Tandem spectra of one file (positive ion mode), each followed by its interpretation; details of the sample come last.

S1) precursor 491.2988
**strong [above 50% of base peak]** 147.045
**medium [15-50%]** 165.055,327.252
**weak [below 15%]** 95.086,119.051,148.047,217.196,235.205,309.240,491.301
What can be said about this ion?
Main product ions: 327.252 C19H35O4+, 147.045 C9H7O2+. Ion C28H43O7+, likely [M+H]+ of C28H42O7; structure open. Confidence 0.85. Retention time: 5.0 min.

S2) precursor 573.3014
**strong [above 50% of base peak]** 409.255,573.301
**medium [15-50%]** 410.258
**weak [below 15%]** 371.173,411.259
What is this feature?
Likely the lipid LPI 16:0 (C25H49O12P, [M+H]+). A better scan would help confirm this. Confidence 0.80. Retention time: 5.7 min.

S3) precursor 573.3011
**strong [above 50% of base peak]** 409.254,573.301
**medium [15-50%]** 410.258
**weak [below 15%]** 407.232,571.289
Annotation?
Ion formula C25H50O12P+; adduct and structure open. A better scan would help confirm this. Retention time: 5.7 min.

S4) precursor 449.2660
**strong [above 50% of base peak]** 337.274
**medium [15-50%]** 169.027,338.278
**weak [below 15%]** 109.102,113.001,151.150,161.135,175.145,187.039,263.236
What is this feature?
Peaks explained: 337.274 C21H37O3+, 263.236 C18H31O+, 113.001 CH6O4P+, 109.102 C8H13+. Tentatively CCCCCC=CCC=CCCCCCCCC(=O)OCC(O)COP(=O)(O)OC or a related isomer (C22H41O7P, [M+H]+). Class: Glycerophospholipids. Confidence 0.60. Retention time: 6.1 min.
Possible structures for C22H41O7P [M+H]+ (probability): CCCCCC=CCC=CCCCCCCCC(=O)OCC(O)COP(=O)(O)OC: 0.60; CCCCCC=CCC=CCCCCCCCC(=O)OC(CO)COP(=O)(O)OC (in silico): 0.04; other: 0.36

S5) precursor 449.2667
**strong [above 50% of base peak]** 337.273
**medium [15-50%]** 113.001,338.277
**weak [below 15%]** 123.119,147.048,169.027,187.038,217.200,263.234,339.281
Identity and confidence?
Assigned ions: 337.273 C21H37O3+, 169.027 C4H10O5P+, 113.001 CH6O4P+. Tentatively CCCCCC=CCC=CCCCCCCCC(=O)OCC(O)COP(=O)(O)OC or a related isomer (C22H41O7P, [M+H]+). Class: Glycerophospholipids. Confidence 0.59. Retention time: 6.2 min.
Possible structures for C22H41O7P [M+H]+ (probability): CCCCCC=CCC=CCCCCCCCC(=O)OCC(O)COP(=O)(O)OC: 0.59; CCCCCC=CCC=CCCCCCCCC(=O)OC(CO)COP(=O)(O)OC (in silico): 0.04; other: 0.37

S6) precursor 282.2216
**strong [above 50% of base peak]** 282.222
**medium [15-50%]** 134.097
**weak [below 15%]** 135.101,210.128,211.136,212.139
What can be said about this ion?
Peaks explained: 210.128 C15H16N+, 134.097 C9H12N+. Tentatively N-phenyl-4-(2,4,4-trimethylpentan-2-yl)aniline, CC(C)(C)CC(C)(C)c1ccc(Nc2ccccc2)cc1 (C20H27N, [M+H]+). Class: Benzene and substituted derivatives. Confidence 0.57. Retention time: 7.6 min.
Possible structures for C20H27N [M+H]+ (probability): N-phenyl-4-(2,4,4-trimethylpentan-2-yl)aniline, CC(C)(C)CC(C)(C)c1ccc(Nc2ccccc2)cc1: 0.57; DBDPA, CC(C)(C)c1ccc(Nc2ccc(C(C)(C)C)cc2)cc1: 0.10; 4-(2-methylheptan-2-yl)-N-phenylaniline, CCCCCC(C)(C)c1ccc(Nc2ccccc2)cc1: 0.06; other: 0.27

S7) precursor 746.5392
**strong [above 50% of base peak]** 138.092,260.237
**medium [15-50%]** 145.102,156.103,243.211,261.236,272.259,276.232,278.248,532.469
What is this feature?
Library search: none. Candidate ion formulas, none certain: C40H76NO11+, score 0.21. Fragments with one fitting formula: 156.103 C8H14NO2+, 145.102 C11H13+, 138.092 C8H12NO+. Retention time: 7.6 min.

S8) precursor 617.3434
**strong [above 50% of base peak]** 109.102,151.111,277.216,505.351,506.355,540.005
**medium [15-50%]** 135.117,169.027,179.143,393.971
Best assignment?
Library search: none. Formula: undetermined. Fragments with one fitting formula: 135.117 C10H15+, 109.102 C8H13+. Retention time: 8.0 min.

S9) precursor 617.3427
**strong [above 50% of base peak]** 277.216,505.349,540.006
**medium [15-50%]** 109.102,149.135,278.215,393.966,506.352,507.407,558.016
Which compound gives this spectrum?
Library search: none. Formula: undetermined. Fragments with one fitting formula: 109.102 C8H13+. Retention time: 8.0 min.

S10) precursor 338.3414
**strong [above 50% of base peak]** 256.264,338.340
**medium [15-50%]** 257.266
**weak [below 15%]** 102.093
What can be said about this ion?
Likely N-cyclohexylhexadecanamide, CCCCCCCCCCCCCCCC(=O)NC1CCCCC1 or a close isomer (C22H43NO, [M+H]+). Class: Fatty Acyls. Confidence 0.75. Retention time: 8.4 min.
Possible structures for C22H43NO [M+H]+ (probability): N-cyclohexylhexadecanamide, CCCCCCCCCCCCCCCC(=O)NC1CCCCC1: 0.75; other: 0.25

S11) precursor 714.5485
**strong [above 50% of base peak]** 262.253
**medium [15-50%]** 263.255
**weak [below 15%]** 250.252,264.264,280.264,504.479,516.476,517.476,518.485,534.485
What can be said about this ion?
Tentatively the lipid HexCer 34:2;O3 (C40H75NO9, [M+H]+). Confidence 0.53. Retention time: 8.7 min.

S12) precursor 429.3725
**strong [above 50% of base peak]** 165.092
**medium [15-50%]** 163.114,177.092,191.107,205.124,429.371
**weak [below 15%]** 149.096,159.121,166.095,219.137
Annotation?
Fragment formulas: 219.137 C14H19O2+, 191.107 C12H15O2+, 177.092 C11H13O2+, 165.092 C10H13O2+, 149.096 C10H13O+. Ion C29H49O2+, likely [M+H]+ of C29H48O2; structure open. Confidence 0.71. Retention time: 9.2 min.
Possible structures for C29H48O2 [M+H]+ (probability): C=C(C)CCCC(C)CCCC(C)CCCC1(C)CCc2c(C)c(O)c(C)c(C)c2O1: 0.30; C=C(C)C(CCC(C)CCCC(C)C)CCC1(C)CCc2c(C)c(O)c(C)c(C)c2O1: 0.03; other: 0.67

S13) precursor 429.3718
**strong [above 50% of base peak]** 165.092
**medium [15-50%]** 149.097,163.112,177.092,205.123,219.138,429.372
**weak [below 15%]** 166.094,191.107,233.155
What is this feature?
Assigned ions: 165.092 C10H13O2+, 163.112 C11H15O+. Ion C29H49O2+, likely [M+H]+ of C29H48O2; structure open. Class: Prenol lipids. Confidence 0.71. Retention time: 9.3 min.
Possible structures for C29H48O2 [M+H]+ (probability): C=C(C)CCCC(C)CCCC(C)CCCC1(C)CCc2c(C)c(O)c(C)c(C)c2O1: 0.30; C=C(C)C(CCC(C)CCCC(C)C)CCC1(C)CCc2c(C)c(O)c(C)c(C)c2O1: 0.03; other: 0.67

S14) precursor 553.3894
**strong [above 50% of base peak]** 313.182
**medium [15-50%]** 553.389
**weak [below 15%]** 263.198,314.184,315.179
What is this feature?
Ion C30H58NaO5S+, likely [M+Na]+ of C30H58O5S; structure open. Confidence 0.71. Retention time: 9.3 min.
Possible structures for C30H58O5S [M+Na]+ (probability): Didodecyl 3,3'-sulphinylbispropionate, CCCCCCCCCCCCOC(=O)CC[S+]([O-])CCC(=O)OCCCCCCCCCCCC: 0.37; other: 0.63

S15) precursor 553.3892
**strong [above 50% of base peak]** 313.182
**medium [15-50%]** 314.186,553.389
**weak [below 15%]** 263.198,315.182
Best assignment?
Ion C30H58NaO5S+, likely [M+Na]+ of C30H58O5S; structure open. Confidence 0.71. Retention time: 9.3 min.
Possible structures for C30H58O5S [M+Na]+ (probability): Didodecyl 3,3'-sulphinylbispropionate, CCCCCCCCCCCCOC(=O)CC[S+]([O-])CCC(=O)OCCCCCCCCCCCC: 0.37; other: 0.63

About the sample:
Sample origin: Solanum lycopersicum
Instrument: maXis
Sample metadata: method: maXis QTOF, C18, positive mode
Title: 3D Nightshade MaXis
Accession: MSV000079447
